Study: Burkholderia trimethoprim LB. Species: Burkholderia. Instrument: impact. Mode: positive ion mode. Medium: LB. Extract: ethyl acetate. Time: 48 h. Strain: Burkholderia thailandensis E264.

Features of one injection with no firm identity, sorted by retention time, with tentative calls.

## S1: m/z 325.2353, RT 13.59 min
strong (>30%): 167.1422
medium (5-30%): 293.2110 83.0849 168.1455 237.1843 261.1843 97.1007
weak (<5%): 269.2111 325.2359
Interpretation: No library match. Formula candidates: C19H33O4+, score 0.75. If right, neutral C19H32O4, [M+H]+. If C19H33O4+: assigned ions: 261.1843 C17H25O2+, 237.1843 C15H25O2+, 167.1422 C11H19O+, 97.1007 C7H13+, 83.0849 C6H11+.

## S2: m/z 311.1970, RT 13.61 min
strong (>30%): 167.1417 [C11H19O+ (C8H9NaO lost)] 311.1971 [C19H28NaO2+ precursor]
medium (5-30%): 293.2106 252.1746 279.1950 173.0826 237.1846 [C15H25O2+ (C4H3Na lost)] 83.0850 [C6H11+] 168.1454 97.1001 [C7H13+] 69.0690 [C5H9+]
Interpretation: Likely formula C19H28O2 ([M+Na]+, ion C19H28NaO2+). This ion alone may not settle the call.

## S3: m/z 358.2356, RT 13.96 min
strong (>30%): 316.2267 [C20H30NO2+ (C2H2O lost)] 358.2376 [C22H32NO3+ precursor]
medium (5-30%): 317.2300 173.0829 [C11H11NO+•] 176.0702 [C10H10NO2+ (C12H22O lost)] 186.0901 [C12H12NO+ (C10H20O2 lost)]
weak (<5%): 174.0864 316.1907
Interpretation: Ion formula probably C22H32NO3+.

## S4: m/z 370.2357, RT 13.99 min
strong (>30%): 328.2267 [C21H30NO2+ (C2H2O lost)] 370.2372 [C23H32NO3+ precursor]
medium (5-30%): 329.2300 173.0825 198.0907 [C13H12NO+ (C10H20O2 lost)] 176.0698 [C10H10NO2+ (C13H22O lost)]
weak (<5%): 172.0750 [C11H10NO+ (C12H22O2 lost)] 174.0898 [C11H12NO+ (C12H20O2 lost)] 160.0753 314.2109
Interpretation: Ion formula probably C23H32NO3+.

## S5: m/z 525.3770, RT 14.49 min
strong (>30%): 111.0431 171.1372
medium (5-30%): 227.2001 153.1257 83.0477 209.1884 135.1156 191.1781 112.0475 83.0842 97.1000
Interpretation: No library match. Formula candidates: C31H49N4O3+, score 0.14. Fragments with one fitting formula: 171.1372 C10H19O2+, 135.1156 C10H15+, 97.1000 C7H13+.

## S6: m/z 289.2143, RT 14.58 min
strong (>30%): 105.0324 [C7H5O+ (C12H24O lost)] 155.1421 [C10H19O+ (C9H10O lost)]
medium (5-30%): 95.0847 [C7H11+ (C12H18O2 lost)] 85.1005 [C6H13+] 81.0688 [C6H9+] 106.0359 71.0850 [C5H11+] 156.1460 77.0375 [C6H5+]
weak (<5%): 137.1312 [C10H17+ (C9H12O2 lost)]
Interpretation: [M+H]+ of C19H28O2; best candidate, uncertain: 2-methyl-1-phenyldodecane-1,3-dione, CCCCCCCCCC(=O)C(C)C(=O)c1ccccc1. Likely class: Organooxygen compounds.
Structure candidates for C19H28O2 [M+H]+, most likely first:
  2-methyl-1-phenyldodecane-1,3-dione, CCCCCCCCCC(=O)C(C)C(=O)c1ccccc1 0.52
  none of these 0.48

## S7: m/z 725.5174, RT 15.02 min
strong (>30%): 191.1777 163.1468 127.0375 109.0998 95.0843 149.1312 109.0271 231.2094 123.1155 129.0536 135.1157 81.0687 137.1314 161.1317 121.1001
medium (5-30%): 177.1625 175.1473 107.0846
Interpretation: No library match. Formula candidates: C42H69N4O6+, score 0.11. Fragments with one fitting formula: 163.1468 C12H19+, 161.1317 C12H17+, 149.1312 C11H17+, 137.1314 C10H17+, 135.1157 C10H15+, 123.1155 C9H15+, 121.1001 C9H13+, 107.0846 C8H11+, 95.0843 C7H11+, 81.0687 C6H9+.

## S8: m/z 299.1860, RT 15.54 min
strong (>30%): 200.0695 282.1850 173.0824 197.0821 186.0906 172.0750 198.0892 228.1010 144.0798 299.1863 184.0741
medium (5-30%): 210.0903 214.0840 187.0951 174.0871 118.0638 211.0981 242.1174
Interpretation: Likely calcium adduct ion: CaC13H29N3O2+.

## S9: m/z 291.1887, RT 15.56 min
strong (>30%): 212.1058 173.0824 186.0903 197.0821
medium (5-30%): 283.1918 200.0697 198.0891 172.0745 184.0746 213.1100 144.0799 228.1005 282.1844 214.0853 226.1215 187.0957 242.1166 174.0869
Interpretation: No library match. No confident formula. Fragments with one fitting formula: 144.0799 C10H10N+.

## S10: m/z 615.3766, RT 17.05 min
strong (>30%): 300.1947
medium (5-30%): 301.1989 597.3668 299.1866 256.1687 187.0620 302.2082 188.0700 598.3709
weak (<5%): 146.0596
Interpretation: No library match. Formula candidates: C38H51N2O5+, score 0.35. Neutral losses: H2O to 597.3668.

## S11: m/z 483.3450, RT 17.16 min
strong (>30%): 483.3465 [C31H47O4+ precursor] 167.1427 [C11H19O+]
medium (5-30%): 83.0846 [C6H11+] 97.1005 [C7H13+] 168.1459 69.0696 [C5H9+] 93.0687 [C7H9+] 147.0801 [C10H11O+]
weak (<5%): 123.0436 [C7H7O2+] 95.0848 [C7H11+]
Interpretation: Ion formula probably C31H47O4+.

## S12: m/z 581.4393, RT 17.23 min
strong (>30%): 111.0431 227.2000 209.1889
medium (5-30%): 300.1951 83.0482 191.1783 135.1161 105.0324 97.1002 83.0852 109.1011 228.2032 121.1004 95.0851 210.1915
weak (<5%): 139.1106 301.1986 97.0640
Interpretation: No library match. Formula candidates: C34H61O7+, score 0.29; C35H57N4O3+, score 0.09. Fragments with one fitting formula: 135.1161 C10H15+, 121.1004 C9H13+, 109.1011 C8H13+, 97.1002 C7H13+, 95.0851 C7H11+, 83.0852 C6H11+.

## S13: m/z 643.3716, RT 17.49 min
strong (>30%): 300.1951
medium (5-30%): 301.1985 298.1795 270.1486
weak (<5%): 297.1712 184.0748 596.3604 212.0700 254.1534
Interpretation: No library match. Formula candidates: C39H51N2O6+, score 0.25.

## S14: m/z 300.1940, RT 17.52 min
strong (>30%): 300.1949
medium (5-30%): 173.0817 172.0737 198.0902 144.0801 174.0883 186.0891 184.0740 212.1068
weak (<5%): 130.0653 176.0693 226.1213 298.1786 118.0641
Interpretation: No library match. No confident formula. Fragments with one fitting formula: 144.0801 C10H10N+, 118.0641 C8H8N+.

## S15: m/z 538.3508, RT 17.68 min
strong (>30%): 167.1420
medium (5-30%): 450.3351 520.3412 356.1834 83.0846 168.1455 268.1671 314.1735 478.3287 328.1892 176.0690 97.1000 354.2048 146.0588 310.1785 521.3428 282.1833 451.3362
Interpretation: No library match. Formula candidates: C33H48NO5+, score 0.83; C28H53NNaO5S+, score 0.09. If C33H48NO5+: fragments: 520.3412 C33H46NO4+, 478.3287 C31H44NO3+, 450.3351 C30H44NO2+, 356.1834 C21H26NO4+, 354.2048 C22H28NO3+, 328.1892 C20H26NO3+, 314.1735 C19H24NO3+, 310.1785 C20H24NO2+, 282.1833 C19H24NO+, 268.1671 C18H22NO+, 176.0690 C10H10NO2+, 167.1420 C11H19O+, 146.0588 C9H8NO+, 97.1000 C7H13+, 83.0846 C6H11+. Neutral losses: H2O to 520.3412, C2H4O2 to 478.3287.

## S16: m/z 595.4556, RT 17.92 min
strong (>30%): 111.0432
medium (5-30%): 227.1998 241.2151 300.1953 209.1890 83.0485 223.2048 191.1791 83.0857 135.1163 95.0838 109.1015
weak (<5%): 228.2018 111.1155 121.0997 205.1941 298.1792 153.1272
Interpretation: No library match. Formula candidates: C34H64N2O4P+, score 0.12. Fragments with one fitting formula: 135.1163 C10H15+, 83.0857 C6H11+, 83.0485 C5H7O+.

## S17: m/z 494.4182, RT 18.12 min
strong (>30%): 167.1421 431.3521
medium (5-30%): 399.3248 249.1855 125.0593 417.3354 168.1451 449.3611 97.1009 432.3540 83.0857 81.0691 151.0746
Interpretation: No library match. No confident formula. Neutral losses: C2H7N to 449.3611. Fragments with one fitting formula: 167.1421 C11H19O+, 125.0593 C7H9O2+, 97.1009 C7H13+, 83.0857 C6H11+, 81.0691 C6H9+.

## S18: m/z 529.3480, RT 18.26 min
strong (>30%): 529.3481 [C32H49O6+ precursor]
medium (5-30%): 497.3226 [C31H45O5+ (CH4O lost)] 469.3287 [C30H45O4+ (C2H4O2 lost)] 244.1440 [C16H20O2+•]
Interpretation: Ion formula probably C32H49O6+.

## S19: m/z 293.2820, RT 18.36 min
strong (>30%): 293.2834 [C20H37O+ precursor]
medium (5-30%): 97.0637 [C6H9O+ (C14H28 lost)] 111.0789 [C7H11O+ (C13H26 lost)]
Interpretation: Likely formula C20H36O ([M+H]+, ion C20H37O+). A better scan would help confirm this.

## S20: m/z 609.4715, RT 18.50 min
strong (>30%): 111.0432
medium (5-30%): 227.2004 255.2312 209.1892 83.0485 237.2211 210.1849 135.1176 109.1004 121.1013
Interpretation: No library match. No confident formula. Fragments with one fitting formula: 111.0432 C6H7O2+, 109.1004 C8H13+, 83.0485 C5H7O+.

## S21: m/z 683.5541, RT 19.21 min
strong (>30%): 115.0855 [C5H11N2O+] 683.5546 [C39H75N2O7+ precursor]
medium (5-30%): 116.0697 [C5H10NO2+] 70.0643 [C4H8N+] 73.0459 359.0272 147.0646 [C6H11O4+] 149.0440 [C5H9O5+] 167.1421 [C11H19O+] 341.0192 133.0964 [C5H13N2O2+] 221.0837 239.0946 368.2781 [C21H38NO4+] 159.0760 [C6H11N2O3+] 349.2825 [C21H37N2O2+] 355.0690 429.0857
Interpretation: Likely formula C39H74N2O7 ([M+H]+, ion C39H75N2O7+). Likely class: Carboxylic acids and derivatives.

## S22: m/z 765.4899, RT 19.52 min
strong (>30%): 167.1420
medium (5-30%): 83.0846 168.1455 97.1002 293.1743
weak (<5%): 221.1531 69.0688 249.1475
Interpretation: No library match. No confident formula. Fragments with one fitting formula: 167.1420 C11H19O+, 97.1002 C7H13+, 83.0846 C6H11+.

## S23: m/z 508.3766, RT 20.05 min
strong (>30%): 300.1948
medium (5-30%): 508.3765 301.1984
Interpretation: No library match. Formula candidates: C33H50NO3+, score 0.29.

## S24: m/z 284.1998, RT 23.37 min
strong (>30%): 173.0829 [C11H11NO+•] 284.2003 [C19H26NO+ precursor]
medium (5-30%): 184.0755 [C12H10NO+ (C7H16 lost)] 186.0907 [C12H12NO+ (C7H14 lost)] 174.0871 144.0804 [C10H10N+ (C9H16O lost)] 198.0910 [C13H12NO+ (C6H14 lost)] 187.0975 172.0750 [C11H10NO+ (C8H16 lost)] 84.9588 199.0965
weak (<5%): 200.1072 212.1066 [C14H14NO+ (C5H12 lost)] 131.0013
Interpretation: [M+H]+ of C19H25NO; best candidate, uncertain: 3-methyl-2-[(E)-non-2-enyl]-1H-quinolin-4-one, CCCCCCC=CCc1[nH]c2ccccc2c(=O)c1C. Likely class: Quinolines and derivatives.
Structure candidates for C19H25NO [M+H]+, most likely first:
  3-methyl-2-[(E)-non-2-enyl]-1H-quinolin-4-one, CCCCCCC=CCc1[nH]c2ccccc2c(=O)c1C 0.62
  2-methyl-3-[(Z)-non-2-enyl]-1H-quinolin-4-one, CCCCCCC=CCc1c(C)[nH]c2ccccc2c1=O 0.06
  none of these 0.32
